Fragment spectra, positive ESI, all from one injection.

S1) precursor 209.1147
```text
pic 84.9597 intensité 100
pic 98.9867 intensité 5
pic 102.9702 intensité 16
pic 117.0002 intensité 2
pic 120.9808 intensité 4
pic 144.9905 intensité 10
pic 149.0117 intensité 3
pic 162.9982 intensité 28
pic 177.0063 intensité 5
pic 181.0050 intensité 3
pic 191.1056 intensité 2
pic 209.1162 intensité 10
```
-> Ion formula probably C10H18NaO3+. This ion alone may not settle the call. Much of the strong signal is not assigned to this ion. Eluted at 9.0 min.

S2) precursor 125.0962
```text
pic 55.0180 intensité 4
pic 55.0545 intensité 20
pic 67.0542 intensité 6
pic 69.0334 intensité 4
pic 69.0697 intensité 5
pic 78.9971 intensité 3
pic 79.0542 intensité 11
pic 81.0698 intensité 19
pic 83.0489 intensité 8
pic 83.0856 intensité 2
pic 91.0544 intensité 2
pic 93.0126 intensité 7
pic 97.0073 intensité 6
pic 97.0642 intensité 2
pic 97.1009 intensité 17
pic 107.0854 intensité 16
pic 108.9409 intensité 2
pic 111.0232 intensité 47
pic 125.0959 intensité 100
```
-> Ion formula C8H13O+; adduct and structure open. May be an in-source fragment. Estimated probability 0.96. Eluted at 9.0 min.
Assigned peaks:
  125.0959: C8H13O+ (precursor)
  107.0854: C8H11+
  97.1009: C7H13+
  83.0856: C6H11+
  83.0489: C5H7O+
  81.0698: C6H9+
  79.0542: C6H7+
  69.0697: C5H9+
  69.0334: C4H5O+
  67.0542: C5H7+
  55.0545: C4H7+
  55.0180: C3H3O+

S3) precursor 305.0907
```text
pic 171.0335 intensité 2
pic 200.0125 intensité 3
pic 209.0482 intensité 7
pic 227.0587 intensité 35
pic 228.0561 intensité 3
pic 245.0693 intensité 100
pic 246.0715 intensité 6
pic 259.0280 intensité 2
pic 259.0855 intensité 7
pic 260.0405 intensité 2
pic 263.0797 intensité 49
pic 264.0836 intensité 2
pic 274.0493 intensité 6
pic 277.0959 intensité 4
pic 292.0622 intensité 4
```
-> Reads as metal adduct ion. Estimated probability 0.54. Eluted at 9.0 min.

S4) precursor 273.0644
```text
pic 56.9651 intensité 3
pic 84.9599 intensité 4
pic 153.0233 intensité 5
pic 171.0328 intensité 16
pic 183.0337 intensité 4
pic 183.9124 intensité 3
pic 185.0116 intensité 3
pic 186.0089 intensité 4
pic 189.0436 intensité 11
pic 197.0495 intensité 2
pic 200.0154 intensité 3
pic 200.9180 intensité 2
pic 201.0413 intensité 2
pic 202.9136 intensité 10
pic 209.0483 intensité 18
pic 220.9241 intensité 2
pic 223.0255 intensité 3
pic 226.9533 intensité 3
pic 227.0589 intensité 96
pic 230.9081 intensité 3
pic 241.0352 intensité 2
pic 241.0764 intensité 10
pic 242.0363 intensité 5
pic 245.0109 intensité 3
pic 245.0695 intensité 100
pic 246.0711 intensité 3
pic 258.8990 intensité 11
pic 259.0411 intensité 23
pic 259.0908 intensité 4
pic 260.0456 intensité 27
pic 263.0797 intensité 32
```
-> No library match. Formula: undetermined. Precursor loses CO to 245.0695, CH2O2 to 227.0589, CH2O2 + H2O to 209.0483. Eluted at 9.0 min.

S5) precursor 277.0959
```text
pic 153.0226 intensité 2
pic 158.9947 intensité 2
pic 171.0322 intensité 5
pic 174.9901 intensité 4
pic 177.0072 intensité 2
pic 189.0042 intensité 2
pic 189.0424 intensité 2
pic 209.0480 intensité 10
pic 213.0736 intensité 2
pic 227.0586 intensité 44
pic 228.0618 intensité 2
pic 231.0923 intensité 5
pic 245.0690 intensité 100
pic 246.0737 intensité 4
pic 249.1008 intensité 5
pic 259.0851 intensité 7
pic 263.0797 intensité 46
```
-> Reads as metal adduct ion. Estimated probability 0.63. Eluted at 9.0 min.

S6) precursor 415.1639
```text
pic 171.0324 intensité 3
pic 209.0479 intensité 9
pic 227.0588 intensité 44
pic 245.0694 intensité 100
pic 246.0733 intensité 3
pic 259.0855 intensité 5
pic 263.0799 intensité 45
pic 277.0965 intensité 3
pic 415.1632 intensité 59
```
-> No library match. Formula: undetermined. Eluted at 9.0 min.

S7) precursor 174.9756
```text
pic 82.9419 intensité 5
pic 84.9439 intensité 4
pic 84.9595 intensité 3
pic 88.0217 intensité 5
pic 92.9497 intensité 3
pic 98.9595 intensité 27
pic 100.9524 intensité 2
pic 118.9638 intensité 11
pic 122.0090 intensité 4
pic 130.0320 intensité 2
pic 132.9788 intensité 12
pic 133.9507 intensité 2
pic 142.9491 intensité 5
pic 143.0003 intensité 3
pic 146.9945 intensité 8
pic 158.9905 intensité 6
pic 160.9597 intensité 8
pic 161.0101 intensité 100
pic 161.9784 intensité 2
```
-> Reads as inorganic or metal-containing ion. Estimated probability 0.80. Eluted at 9.0 min.

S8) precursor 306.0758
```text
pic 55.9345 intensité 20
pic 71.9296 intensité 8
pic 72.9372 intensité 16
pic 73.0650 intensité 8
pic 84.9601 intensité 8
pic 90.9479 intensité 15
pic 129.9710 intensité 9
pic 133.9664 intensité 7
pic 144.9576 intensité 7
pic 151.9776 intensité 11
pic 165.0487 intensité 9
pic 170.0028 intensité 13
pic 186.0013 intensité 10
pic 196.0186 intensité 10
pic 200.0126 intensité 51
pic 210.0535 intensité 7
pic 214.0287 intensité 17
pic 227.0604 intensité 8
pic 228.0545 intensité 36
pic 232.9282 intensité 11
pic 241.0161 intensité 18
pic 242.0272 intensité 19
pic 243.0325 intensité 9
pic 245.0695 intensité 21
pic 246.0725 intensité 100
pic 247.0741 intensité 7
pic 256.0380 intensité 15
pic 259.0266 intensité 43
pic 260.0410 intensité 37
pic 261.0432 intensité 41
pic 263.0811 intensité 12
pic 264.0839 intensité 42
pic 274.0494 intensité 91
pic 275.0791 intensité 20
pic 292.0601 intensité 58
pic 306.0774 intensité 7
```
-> Probably not a sample metabolite as such: iron adduct ion, FeC12H21NO3Na+. Estimated probability 0.79. Eluted at 9.0 min.

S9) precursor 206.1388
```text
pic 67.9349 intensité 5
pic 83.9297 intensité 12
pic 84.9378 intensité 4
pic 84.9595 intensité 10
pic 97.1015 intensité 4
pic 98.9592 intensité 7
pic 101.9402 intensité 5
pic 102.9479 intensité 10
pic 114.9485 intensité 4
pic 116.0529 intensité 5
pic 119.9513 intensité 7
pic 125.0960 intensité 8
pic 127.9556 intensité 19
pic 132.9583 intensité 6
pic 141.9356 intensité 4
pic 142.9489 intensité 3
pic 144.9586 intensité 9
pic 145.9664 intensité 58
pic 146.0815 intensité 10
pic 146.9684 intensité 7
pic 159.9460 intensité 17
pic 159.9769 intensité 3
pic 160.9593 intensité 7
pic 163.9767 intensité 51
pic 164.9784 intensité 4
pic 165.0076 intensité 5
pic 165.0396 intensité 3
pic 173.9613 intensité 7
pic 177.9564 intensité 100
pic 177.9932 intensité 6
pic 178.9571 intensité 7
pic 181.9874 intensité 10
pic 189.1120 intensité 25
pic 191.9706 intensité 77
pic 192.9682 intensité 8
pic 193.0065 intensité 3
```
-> Ion C9H20NO4+, likely [M+NH4]+ of C9H16O4; structure open. Much of the strong signal is not assigned to this ion. Eluted at 9.0 min.

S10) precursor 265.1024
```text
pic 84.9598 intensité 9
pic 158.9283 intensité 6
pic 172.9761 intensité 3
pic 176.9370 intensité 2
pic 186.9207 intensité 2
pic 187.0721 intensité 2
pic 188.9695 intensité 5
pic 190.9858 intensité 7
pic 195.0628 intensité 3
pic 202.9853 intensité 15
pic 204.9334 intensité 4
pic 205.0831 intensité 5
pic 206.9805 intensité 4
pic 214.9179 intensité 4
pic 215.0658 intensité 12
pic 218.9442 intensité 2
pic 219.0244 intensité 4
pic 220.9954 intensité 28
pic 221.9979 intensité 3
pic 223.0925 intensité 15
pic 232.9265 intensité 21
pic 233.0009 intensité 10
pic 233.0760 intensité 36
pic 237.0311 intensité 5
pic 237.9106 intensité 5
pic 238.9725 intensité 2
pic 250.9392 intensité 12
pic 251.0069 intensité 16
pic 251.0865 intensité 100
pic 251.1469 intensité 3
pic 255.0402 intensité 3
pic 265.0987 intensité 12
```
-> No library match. Formula: undetermined. Precursor loses CH4O to 233.0760, C2H2O to 223.0925. Eluted at 9.0 min.

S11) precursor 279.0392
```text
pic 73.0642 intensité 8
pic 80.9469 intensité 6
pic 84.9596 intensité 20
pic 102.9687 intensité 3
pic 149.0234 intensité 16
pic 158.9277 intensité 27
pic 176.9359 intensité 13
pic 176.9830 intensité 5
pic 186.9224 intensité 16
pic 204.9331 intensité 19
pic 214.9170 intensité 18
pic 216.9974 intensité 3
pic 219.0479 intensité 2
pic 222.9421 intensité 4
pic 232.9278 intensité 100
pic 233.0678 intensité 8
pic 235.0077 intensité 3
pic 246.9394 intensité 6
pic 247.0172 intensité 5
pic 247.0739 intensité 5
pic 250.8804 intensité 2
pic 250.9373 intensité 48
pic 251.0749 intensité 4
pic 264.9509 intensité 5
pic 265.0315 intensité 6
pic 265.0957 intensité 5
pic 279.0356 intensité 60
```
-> Reads as inorganic or metal-containing ion. Estimated probability 0.80. Eluted at 9.0 min.

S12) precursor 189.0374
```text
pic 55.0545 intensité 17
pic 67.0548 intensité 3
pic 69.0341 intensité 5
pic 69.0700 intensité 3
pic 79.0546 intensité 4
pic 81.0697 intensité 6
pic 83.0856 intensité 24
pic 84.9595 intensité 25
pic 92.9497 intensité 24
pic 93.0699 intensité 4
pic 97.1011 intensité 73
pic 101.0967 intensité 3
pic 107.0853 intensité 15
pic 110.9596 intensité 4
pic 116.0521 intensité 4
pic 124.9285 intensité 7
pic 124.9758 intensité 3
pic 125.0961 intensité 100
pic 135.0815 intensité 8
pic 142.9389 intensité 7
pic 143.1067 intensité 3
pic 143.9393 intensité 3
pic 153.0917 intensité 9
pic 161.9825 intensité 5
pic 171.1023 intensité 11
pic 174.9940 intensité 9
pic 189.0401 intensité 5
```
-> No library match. Formula: undetermined. Eluted at 9.0 min.

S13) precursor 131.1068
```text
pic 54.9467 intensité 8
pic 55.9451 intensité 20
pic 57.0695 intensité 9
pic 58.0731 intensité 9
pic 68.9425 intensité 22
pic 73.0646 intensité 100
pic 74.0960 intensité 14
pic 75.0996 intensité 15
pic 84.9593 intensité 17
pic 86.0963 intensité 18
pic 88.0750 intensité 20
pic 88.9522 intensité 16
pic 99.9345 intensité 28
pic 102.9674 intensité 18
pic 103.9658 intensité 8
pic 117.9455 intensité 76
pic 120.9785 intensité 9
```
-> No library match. Formula: undetermined. Eluted at 9.0 min.

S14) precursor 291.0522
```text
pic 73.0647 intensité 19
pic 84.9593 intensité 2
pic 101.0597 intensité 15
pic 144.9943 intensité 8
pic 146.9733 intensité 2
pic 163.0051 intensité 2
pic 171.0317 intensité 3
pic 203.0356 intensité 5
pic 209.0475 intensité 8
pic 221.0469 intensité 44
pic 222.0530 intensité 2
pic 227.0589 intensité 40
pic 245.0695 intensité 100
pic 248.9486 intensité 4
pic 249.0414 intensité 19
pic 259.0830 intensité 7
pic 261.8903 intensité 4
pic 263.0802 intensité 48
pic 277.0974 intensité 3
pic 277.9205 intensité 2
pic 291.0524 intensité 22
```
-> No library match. Formula: undetermined. Precursor loses C2H2O to 249.0414. Eluted at 9.1 min.

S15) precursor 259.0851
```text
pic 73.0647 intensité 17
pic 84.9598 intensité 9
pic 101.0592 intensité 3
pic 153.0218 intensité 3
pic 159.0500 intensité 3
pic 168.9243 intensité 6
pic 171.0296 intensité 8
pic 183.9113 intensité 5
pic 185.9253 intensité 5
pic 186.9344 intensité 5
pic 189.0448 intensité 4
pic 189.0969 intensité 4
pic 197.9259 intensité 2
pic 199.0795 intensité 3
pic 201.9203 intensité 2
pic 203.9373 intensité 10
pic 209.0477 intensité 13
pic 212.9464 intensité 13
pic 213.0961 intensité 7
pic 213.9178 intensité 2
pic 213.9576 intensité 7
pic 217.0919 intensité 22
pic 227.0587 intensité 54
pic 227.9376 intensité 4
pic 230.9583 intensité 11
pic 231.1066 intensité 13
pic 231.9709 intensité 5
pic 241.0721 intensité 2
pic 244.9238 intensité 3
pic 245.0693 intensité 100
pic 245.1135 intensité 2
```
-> Reads as metal adduct ion. A better scan would help confirm this. Estimated probability 0.87. Eluted at 9.1 min.

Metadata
Organism: Mus musculus
Acquired on: Q Exactive HF
Material: pancreatic islets
Data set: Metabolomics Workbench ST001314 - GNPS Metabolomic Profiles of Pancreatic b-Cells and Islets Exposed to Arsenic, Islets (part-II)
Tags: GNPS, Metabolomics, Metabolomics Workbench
